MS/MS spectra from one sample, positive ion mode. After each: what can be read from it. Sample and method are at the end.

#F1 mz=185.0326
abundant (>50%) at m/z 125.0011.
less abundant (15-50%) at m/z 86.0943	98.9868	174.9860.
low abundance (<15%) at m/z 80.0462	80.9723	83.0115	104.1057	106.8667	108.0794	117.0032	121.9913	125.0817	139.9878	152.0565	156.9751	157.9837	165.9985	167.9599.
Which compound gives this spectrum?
Ion formula probably C5H10KN2O3+. Another ion of the same compound would help confirm this. Eluted at 0.4 min.

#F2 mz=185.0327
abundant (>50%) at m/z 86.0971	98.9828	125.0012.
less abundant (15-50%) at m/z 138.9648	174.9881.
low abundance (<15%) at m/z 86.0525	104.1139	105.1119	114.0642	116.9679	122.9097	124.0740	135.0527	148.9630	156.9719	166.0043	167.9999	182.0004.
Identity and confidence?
Ion formula probably C5H10KN2O3+. Another ion of the same compound would help confirm this. Some main peaks are unassigned, so the spectrum may be mixed. Eluted at 0.4 min.

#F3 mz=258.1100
abundant (>50%) at m/z 86.0977 [C5H12N+]	90.0544 [C3H8NO2+]	104.1061 [C5H14NO+]	125.0009 [C2H6O4P+]	132.0756.
less abundant (15-50%) at m/z 91.0583	98.9848 [H4O4P+]	184.0733 [C5H15NO4P+ (loss of C3H6O2)].
low abundance (<15%) at m/z 79.0516	81.0432	82.0638 [C5H8N+]	84.0427 [C4H6NO+]	87.0542	89.0231 [C3H5O3+]	95.0817	112.0524	126.0021	126.0215	132.0989	133.0735	138.0260	148.0065	148.9602	150.0546 [C8H8NO2+]	158.9230	158.9634	163.9013	165.0188	166.0244	174.9838	184.0124	199.9967	200.9980	207.0473	236.9449	254.9528.
Annotation?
The ion is C8H21NO6P+. Class: Glycerophospholipids. Eluted at 0.4 min.

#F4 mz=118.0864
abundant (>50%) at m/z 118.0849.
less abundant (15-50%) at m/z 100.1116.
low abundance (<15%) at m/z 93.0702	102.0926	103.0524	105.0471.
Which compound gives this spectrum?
Ion formula probably C5H12NO2+. Eluted at 0.5 min.

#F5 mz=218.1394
abundant (>50%) at m/z 85.0283 [C4H5O2+].
less abundant (15-50%) at m/z 154.9382.
low abundance (<15%) at m/z 83.9771	86.0314	149.0292	181.9803	183.0993	195.9241	200.9228	208.9706	215.9540	218.1364 [C10H20NO4+ precursor].
What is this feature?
Ion formula probably C10H20NO4+. Eluted at 0.5 min.

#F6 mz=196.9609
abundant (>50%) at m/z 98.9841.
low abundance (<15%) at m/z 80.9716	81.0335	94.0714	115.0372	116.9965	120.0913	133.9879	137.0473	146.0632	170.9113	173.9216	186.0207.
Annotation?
Reads as inorganic or metal-containing ion. Eluted at 0.5 min.

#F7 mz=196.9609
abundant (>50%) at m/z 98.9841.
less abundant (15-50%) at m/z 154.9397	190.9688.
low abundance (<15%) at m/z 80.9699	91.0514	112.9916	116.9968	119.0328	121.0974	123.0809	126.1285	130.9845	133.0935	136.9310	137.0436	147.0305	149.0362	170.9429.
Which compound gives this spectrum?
Reads as inorganic or metal-containing ion. A better scan would help confirm this. Eluted at 0.6 min.

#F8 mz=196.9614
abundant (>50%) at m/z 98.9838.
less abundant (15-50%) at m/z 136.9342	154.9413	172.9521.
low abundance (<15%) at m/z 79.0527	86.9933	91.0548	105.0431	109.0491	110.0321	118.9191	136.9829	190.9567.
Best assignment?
Reads as inorganic or metal-containing ion. Eluted at 0.6 min.

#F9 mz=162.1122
abundant (>50%) at m/z 162.1116 [C7H16NO3+ precursor].
less abundant (15-50%) at m/z 85.0288 [C4H5O2+ (loss of C3H11NO)]	102.0920 [C5H12NO+ (loss of C2H4O2)]	103.0392 [C4H7O3+ (loss of C3H9N)].
low abundance (<15%) at m/z 86.0310	105.0172	121.0612	125.0167	132.9689	136.9333	151.0307.
What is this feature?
The ion is C7H16NO3+. Class: Organonitrogen compounds. A better scan would help confirm this. Eluted at 0.6 min.

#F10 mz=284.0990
abundant (>50%) at m/z 152.0565 [C5H6N5O+].
less abundant (15-50%) at m/z 135.0312	153.0403 [C5H5N4O2+].
low abundance (<15%) at m/z 83.0848 [C6H11+]	84.9594	93.0687 [C7H9+]	97.0251	110.0322	110.0746	115.0729	119.0336	123.0546 [C6H7N2O+]	128.0460 [C4H6N3O2+]	130.0932	136.9344	137.0460	138.9331	139.0052	145.0463	154.0603	154.9373	169.9012	170.9120	171.9284	172.9565	172.9886	181.9926	186.9688	188.9245	196.9274	200.9170	212.9950	215.0550	252.9123	263.9779	274.8724.
Best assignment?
Ion C10H14N5O5+, likely [M+H]+ of C10H13N5O5; structure open. Class: Purine nucleosides. Eluted at 0.6 min.
Possible structures for C10H13N5O5 [M+H]+ (probability): Guanosine, Nc1nc2c(ncn2C2OC(CO)C(O)C2O)c(=O)[nH]1 (0.26) | 7-beta-Ribofuranosylguanine, Nc1nc2ncn(C3OC(CO)C(O)C3O)c2c(=O)[nH]1 (0.03) | none of these (0.71)

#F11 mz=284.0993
abundant (>50%) at m/z 152.0578.
less abundant (15-50%) at m/z 110.0356 [C4H4N3O+]	135.0317.
low abundance (<15%) at m/z 84.0448 [C4H6NO+]	98.9882	102.9692	103.0553	109.0565	118.9237	123.0558 [C6H7N2O+]	128.0472	136.0642	136.9295	144.9726	147.1153	152.0060	153.0385	156.9990	166.9508	169.9307	170.9920	171.9180	173.9783	174.9898	180.9085	183.9172	186.9267	196.9322	196.9860	198.9306	205.9301	214.9341	233.9203	254.9431	257.9674	267.1475.
What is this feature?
Ion C10H14N5O5+, likely [M+H]+ of C10H13N5O5; structure open. Class: Purine nucleosides. Eluted at 0.7 min.
Possible structures for C10H13N5O5 [M+H]+ (probability): Guanosine, Nc1nc2c(ncn2C2OC(CO)C(O)C2O)c(=O)[nH]1 (0.35) | none of these (0.65)

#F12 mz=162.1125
abundant (>50%) at m/z 162.1117 [C7H16NO3+ precursor].
less abundant (15-50%) at m/z 85.0288 [C4H5O2+ (loss of C3H11NO)]	102.0911 [C5H12NO+ (loss of C2H4O2)]	103.0381 [C4H7O3+ (loss of C3H9N)].
low abundance (<15%) at m/z 85.0124	104.0440	105.0462	115.0574	117.0674	121.0344	133.0051	136.9303	138.0409	144.0512.
What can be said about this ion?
The ion is C7H16NO3+. A better scan would help confirm this. Eluted at 0.7 min.

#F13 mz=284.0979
abundant (>50%) at m/z 135.0290	152.0580	153.0394 [C5H5N4O2+].
less abundant (15-50%) at m/z 80.0507 [C5H6N+]	110.0362	185.9003	188.9278	248.9266.
low abundance (<15%) at m/z 80.9735	83.0834	84.0433 [C4H6NO+]	96.0423	97.0258	100.1114	108.0552 [C5H6N3+]	119.0345	132.9581	136.0288	136.0642	152.9551	153.9141	174.9733	176.9080	180.9034	186.0092	190.9686	191.9982	203.9016	205.8891	214.9439	215.0120	223.0944	242.9397	250.8828	256.9430	268.9168.
What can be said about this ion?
Ion C10H14N5O5+, likely [M+H]+ of C10H13N5O5; structure open. Class: Purine nucleosides. Eluted at 0.7 min.
Possible structures for C10H13N5O5 [M+H]+ (probability): Guanosine, Nc1nc2c(ncn2C2OC(CO)C(O)C2O)c(=O)[nH]1 (0.35) | none of these (0.65)

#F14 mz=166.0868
abundant (>50%) at m/z 120.0812 [C8H10N+ (loss of CH2O2)].
less abundant (15-50%) at m/z 103.0536 [C8H7+ (loss of CH5NO2)].
low abundance (<15%) at m/z 79.0533 [C6H7+ (loss of C3H5NO2)]	84.9592	91.0539 [C7H7+ (loss of C2H5NO2)]	93.0678	95.0487 [C6H7O+ (loss of C3H5NO)]	104.0590	105.0454	118.0680	119.0705	121.0845	124.0610	125.9813	131.0499.
Which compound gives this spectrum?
[M+H]+ of C9H11NO2; best candidate, uncertain: Phenylalanine, NC(Cc1ccccc1)C(=O)O. A better scan would help confirm this. Eluted at 0.8 min.
Possible structures for C9H11NO2 [M+H]+ (probability): Phenylalanine, NC(Cc1ccccc1)C(=O)O (0.67) | none of these (0.33)

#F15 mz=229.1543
abundant (>50%) at m/z 142.0863 [C7H12NO2+ (loss of C4H9NO)]	229.1560 [C11H21N2O3+ precursor].
less abundant (15-50%) at m/z 96.0832	114.0537 [C5H8NO2+]	136.9304	154.9426.
low abundance (<15%) at m/z 85.0294 [C4H5O2+]	85.0494	95.0446	96.0436 [C5H6NO+]	97.9693	98.0613 [C5H8NO+]	100.9685	116.0724	118.9455	124.0634	124.0781	126.0881	128.9536	136.9511	139.0370	143.0899	153.0188	156.9521	156.9750	157.9734	170.0763	170.9130	172.9507	176.9702	188.9195	189.9307	190.9634	196.9322.
What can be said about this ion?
[M]+ of C11H21N2O3; best candidate, uncertain: Tmap, CC(C(=O)N1CCCC1C(=O)[O-])[N+](C)(C)C. A better scan would help confirm this. Eluted at 0.9 min.
Possible structures for C11H20N2O3 [M]+ (probability): Tmap, CC(C(=O)N1CCCC1C(=O)[O-])[N+](C)(C)C (0.63) | none of these (0.37)

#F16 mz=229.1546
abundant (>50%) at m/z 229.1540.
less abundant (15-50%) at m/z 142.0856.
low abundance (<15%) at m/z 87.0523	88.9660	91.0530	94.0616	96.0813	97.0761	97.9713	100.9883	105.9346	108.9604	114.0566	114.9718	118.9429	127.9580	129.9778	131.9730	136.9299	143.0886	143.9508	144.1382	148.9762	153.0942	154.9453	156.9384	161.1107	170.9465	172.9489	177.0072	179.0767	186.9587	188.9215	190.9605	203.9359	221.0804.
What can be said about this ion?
Ion formula probably C11H21N2O3+. A better scan would help confirm this. Eluted at 0.9 min.

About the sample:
Sample origin: Mus musculus
Mass spectrometer: maXis
This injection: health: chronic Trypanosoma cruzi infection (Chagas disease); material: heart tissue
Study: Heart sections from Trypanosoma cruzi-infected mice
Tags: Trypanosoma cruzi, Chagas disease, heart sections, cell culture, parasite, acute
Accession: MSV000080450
